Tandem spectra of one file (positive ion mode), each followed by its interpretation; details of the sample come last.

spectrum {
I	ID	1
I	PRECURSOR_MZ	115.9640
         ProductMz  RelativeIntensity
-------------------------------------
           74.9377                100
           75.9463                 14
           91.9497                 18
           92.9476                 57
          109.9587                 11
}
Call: Reads as inorganic or metal-containing ion. A better scan would help confirm this. Observed at 3.5 min.

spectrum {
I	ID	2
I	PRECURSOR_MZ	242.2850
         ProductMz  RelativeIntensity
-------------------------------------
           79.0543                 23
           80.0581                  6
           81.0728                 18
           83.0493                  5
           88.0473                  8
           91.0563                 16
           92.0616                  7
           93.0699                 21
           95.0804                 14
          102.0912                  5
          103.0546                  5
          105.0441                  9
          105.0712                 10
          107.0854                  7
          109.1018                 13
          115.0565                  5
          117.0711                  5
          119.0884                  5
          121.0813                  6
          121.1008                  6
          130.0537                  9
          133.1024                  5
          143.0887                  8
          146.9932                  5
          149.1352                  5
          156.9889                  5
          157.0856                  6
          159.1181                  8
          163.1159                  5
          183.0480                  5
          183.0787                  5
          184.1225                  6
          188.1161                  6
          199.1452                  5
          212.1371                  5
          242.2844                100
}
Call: Ion formula probably C16H36N+. Observed at 3.4 min.

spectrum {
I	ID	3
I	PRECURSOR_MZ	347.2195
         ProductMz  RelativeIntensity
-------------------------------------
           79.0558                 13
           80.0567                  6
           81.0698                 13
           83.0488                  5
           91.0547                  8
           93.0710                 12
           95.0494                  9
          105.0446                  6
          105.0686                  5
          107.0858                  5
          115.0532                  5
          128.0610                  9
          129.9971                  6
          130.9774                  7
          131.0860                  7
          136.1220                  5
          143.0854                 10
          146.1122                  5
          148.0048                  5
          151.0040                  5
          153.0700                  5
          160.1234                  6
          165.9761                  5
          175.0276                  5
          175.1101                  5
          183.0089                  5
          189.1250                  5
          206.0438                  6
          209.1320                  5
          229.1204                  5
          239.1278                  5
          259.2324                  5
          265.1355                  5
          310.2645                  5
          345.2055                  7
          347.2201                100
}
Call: Composition C21H31O4+; not identified further. A better scan would help confirm this. Observed at 3.8 min.

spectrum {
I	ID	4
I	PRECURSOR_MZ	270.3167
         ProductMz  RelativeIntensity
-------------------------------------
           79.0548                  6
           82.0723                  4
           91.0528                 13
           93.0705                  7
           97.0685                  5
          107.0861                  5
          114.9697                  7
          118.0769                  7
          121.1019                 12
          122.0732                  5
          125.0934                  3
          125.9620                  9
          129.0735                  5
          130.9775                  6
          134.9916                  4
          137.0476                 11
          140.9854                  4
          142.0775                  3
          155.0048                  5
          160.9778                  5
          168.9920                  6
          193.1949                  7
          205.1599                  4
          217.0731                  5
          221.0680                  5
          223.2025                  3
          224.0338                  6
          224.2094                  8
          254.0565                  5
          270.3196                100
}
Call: No confident formula. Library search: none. Observed at 3.6 min.

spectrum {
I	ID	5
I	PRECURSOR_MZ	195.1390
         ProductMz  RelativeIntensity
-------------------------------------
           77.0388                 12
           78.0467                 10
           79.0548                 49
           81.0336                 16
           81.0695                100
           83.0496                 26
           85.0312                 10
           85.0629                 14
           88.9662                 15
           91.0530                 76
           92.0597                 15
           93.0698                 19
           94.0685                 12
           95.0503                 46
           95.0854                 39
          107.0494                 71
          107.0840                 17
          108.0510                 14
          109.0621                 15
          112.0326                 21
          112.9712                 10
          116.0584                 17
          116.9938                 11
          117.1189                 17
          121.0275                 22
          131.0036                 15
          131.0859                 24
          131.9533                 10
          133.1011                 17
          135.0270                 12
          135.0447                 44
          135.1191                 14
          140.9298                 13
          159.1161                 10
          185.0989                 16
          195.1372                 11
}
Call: Ion formula probably C12H19O2+. Observed at 3.3 min.
Peak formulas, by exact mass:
195.1372 precursor
159.1161 C12H15+
133.1011 C10H13+
131.0859 C10H11+
107.0494 C7H7O+
95.0854 C7H11+
95.0503 C6H7O+
93.0698 C7H9+
91.0530 C7H7+
83.0496 C5H7O+
81.0695 C6H9+
81.0336 C5H5O+
79.0548 C6H7+
77.0388 C6H5+
Ranked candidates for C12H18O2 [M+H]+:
C=C(C)C1CC=C(C)C(OC(C)=O)C1 25%
(4-prop-1-en-2-ylcyclohexen-1-yl)methyl acetate, C=C(C)C1CC=C(COC(C)=O)CC1 4%
not listed 71%

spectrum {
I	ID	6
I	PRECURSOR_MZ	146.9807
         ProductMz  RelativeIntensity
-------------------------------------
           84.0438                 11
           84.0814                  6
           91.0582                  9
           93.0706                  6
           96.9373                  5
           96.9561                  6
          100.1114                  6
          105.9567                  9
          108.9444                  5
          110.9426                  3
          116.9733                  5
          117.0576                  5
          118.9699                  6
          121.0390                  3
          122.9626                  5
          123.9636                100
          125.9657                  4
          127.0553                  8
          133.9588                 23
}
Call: Reads as inorganic or metal-containing ion. A better scan would help confirm this. Observed at 3.9 min.

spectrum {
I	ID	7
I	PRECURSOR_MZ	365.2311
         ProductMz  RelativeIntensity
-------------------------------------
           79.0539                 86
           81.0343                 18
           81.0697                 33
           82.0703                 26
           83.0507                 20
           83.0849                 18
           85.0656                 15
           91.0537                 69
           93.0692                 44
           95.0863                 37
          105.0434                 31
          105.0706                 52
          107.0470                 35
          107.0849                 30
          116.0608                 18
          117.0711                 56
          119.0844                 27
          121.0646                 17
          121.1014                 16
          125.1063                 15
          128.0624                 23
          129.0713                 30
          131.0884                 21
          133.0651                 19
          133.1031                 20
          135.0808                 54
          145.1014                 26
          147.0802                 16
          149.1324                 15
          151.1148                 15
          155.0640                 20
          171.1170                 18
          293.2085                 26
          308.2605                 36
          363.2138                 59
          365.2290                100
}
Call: Low-mass fragments fit 117.0711 C9H9+, 105.0706 C8H9+, 95.0863 C7H11+, 83.0849 C6H11+, 83.0507 C5H7O+. No confident formula. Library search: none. Observed at 3.3 min.

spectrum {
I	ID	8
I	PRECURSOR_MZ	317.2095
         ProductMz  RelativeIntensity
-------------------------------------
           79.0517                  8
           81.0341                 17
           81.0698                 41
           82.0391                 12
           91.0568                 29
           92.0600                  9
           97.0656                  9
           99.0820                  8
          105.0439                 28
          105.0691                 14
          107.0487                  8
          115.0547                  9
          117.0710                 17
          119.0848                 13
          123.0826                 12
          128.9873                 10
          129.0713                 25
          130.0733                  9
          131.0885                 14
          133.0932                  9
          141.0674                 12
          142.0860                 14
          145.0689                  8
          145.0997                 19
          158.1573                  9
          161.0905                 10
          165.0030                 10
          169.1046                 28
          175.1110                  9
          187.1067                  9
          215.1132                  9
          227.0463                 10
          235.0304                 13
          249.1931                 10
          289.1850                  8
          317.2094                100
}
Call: Ion formula probably C20H29O3+. Observed at 3.6 min.

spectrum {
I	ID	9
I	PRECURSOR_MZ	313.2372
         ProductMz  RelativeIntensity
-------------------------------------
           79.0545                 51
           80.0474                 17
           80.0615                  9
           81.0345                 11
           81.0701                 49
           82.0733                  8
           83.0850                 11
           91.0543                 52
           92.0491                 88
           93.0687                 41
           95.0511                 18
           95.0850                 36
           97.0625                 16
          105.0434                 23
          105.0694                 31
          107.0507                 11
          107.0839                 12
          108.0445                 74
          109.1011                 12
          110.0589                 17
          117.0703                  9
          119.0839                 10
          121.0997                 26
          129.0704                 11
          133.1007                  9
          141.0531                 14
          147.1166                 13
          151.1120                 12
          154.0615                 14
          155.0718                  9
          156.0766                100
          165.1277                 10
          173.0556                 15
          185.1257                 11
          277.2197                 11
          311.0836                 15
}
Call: Composition C18H33O4+; not identified further. A better scan would help confirm this. Observed at 3.2 min.

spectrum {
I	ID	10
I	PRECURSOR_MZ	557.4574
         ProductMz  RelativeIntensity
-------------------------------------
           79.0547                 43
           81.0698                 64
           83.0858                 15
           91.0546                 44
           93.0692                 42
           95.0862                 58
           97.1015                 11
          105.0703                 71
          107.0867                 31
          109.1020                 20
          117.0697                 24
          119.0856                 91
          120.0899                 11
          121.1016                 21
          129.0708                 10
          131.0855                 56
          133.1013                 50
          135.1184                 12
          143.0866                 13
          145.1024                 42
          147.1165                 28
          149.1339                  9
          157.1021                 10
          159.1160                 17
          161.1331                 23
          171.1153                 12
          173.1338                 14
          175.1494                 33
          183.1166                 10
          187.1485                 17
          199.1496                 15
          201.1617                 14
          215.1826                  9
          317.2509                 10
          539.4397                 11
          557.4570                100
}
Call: Ion formula probably C36H61O4+. Observed at 3.6 min.
Peak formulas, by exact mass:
557.4570 precursor
317.2509 C21H33O2+
199.1496 C15H19+
187.1485 C14H19+
183.1166 C14H15+
175.1494 C13H19+
173.1338 C13H17+
161.1331 C12H17+
159.1160 C12H15+
157.1021 C12H13+
149.1339 C11H17+
147.1165 C11H15+
145.1024 C11H13+
143.0866 C11H11+
135.1184 C10H15+
133.1013 C10H13+
131.0855 C10H11+
129.0708 C10H9+
121.1016 C9H13+
119.0856 C9H11+
117.0697 C9H9+
109.1020 C8H13+
107.0867 C8H11+
105.0703 C8H9+
97.1015 C7H13+
95.0862 C7H11+
93.0692 C7H9+
91.0546 C7H7+
83.0858 C6H11+
81.0698 C6H9+
79.0547 C6H7+

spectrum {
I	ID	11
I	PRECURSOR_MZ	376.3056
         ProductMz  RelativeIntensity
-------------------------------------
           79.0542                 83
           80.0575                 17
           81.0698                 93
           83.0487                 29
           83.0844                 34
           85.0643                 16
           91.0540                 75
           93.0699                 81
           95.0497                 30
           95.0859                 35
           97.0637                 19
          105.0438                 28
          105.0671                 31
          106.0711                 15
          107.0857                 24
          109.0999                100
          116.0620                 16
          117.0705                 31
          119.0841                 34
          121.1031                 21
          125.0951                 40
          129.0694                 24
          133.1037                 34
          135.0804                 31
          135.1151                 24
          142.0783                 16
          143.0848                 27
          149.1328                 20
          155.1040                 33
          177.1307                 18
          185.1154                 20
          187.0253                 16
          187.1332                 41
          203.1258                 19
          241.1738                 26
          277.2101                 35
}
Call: Ion formula probably C20H42NO5+. This spectrum alone may not be enough to confirm it. Observed at 3.4 min.
Peak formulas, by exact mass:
187.1332 C10H19O3+
149.1328 C11H17+
143.0848 C11H11+
135.0804 C9H11O+
129.0694 C10H9+
125.0951 C8H13O+
121.1031 C9H13+
117.0705 C9H9+
109.0999 C8H13+
107.0857 C8H11+
97.0637 C6H9O+
95.0859 C7H11+
95.0497 C6H7O+
93.0699 C7H9+
91.0540 C7H7+
85.0643 C5H9O+
83.0844 C6H11+
83.0487 C5H7O+
81.0698 C6H9+
79.0542 C6H7+

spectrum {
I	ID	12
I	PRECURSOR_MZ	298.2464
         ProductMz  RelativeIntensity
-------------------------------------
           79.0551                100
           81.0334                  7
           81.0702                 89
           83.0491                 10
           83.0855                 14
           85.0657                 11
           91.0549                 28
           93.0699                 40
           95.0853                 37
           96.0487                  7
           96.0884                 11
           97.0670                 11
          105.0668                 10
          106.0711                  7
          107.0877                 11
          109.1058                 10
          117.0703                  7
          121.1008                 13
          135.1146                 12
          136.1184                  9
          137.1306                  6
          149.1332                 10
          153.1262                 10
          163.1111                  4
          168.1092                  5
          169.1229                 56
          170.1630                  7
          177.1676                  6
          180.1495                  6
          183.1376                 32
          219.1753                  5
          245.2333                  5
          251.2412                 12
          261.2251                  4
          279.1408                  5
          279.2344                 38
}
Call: Composition C18H33O3+; not identified further. What was isolated is the M+1 isotope of that ion. Observed at 3.8 min.

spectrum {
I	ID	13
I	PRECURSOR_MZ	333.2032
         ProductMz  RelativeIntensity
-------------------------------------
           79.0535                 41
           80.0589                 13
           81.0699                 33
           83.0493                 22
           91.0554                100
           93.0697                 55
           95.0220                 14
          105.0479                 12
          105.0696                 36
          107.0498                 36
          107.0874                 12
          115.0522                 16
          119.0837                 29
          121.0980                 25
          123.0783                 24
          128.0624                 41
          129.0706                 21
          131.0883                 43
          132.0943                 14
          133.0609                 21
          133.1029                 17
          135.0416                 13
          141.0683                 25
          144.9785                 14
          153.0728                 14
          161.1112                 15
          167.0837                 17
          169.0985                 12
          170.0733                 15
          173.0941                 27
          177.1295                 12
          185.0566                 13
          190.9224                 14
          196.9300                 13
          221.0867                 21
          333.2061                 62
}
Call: Ion formula probably C20H29O4+. Observed at 3.5 min.

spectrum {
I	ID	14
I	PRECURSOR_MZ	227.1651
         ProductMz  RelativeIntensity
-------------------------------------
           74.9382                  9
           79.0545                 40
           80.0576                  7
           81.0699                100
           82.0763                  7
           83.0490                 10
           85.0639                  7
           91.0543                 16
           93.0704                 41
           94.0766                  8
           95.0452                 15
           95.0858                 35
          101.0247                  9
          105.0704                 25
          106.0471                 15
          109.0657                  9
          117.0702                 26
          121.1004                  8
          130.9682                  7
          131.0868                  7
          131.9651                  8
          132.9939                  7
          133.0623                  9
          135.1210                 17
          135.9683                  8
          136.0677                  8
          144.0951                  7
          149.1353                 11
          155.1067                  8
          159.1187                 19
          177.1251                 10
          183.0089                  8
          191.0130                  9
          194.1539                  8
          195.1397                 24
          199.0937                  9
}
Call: Ion formula probably C13H23O3+. Observed at 3.6 min.
Peak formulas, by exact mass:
195.1397 C12H19O2+
159.1187 C12H15+
155.1067 C9H15O2+
131.0868 C10H11+
121.1004 C9H13+
117.0702 C9H9+
109.0657 C7H9O+
105.0704 C8H9+
101.0247 C4H5O3+
95.0858 C7H11+
93.0704 C7H9+
91.0543 C7H7+
85.0639 C5H9O+
83.0490 C5H7O+
81.0699 C6H9+
79.0545 C6H7+

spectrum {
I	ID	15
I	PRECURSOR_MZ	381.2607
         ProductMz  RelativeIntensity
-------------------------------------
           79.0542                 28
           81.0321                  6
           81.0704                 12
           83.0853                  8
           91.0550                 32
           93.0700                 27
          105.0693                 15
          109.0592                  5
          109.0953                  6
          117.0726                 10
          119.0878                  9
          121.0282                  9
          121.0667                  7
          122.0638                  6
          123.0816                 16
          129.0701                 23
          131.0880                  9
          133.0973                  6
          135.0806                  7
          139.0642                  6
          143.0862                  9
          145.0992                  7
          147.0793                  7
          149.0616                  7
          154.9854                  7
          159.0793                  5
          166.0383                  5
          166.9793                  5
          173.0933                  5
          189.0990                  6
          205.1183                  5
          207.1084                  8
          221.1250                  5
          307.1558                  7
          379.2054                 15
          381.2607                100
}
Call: Ion formula probably C22H37O5+. Observed at 3.4 min.
Peak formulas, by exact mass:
381.2607 precursor
149.0616 C9H9O2+
147.0793 C10H11O+
143.0862 C11H11+
135.0806 C9H11O+
129.0701 C10H9+
123.0816 C8H11O+
121.0667 C8H9O+
121.0282 C7H5O2+
105.0693 C8H9+
93.0700 C7H9+
91.0550 C7H7+
83.0853 C6H11+
81.0704 C6H9+
79.0542 C6H7+

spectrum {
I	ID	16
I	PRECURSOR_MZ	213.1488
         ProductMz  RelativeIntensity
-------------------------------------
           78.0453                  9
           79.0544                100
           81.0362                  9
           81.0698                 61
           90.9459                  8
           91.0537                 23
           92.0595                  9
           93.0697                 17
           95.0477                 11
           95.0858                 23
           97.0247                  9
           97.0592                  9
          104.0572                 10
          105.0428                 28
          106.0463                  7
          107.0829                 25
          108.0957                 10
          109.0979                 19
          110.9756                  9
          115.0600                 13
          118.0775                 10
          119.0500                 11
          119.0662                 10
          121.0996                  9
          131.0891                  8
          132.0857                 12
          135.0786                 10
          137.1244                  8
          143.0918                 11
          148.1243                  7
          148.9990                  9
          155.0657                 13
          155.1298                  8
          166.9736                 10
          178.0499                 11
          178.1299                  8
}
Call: Ion formula probably C12H21O3+. Observed at 3.3 min.
Peak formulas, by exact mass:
95.0858 C7H11+
93.0697 C7H9+
91.0537 C7H7+
81.0698 C6H9+
79.0544 C6H7+

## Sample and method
Organism or sample type: Mus musculus
Acquired on: maXis
Preparation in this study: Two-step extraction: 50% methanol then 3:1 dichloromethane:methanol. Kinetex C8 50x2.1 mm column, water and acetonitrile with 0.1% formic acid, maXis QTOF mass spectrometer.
Health: uninfected control
Material: heart tissue
Dataset: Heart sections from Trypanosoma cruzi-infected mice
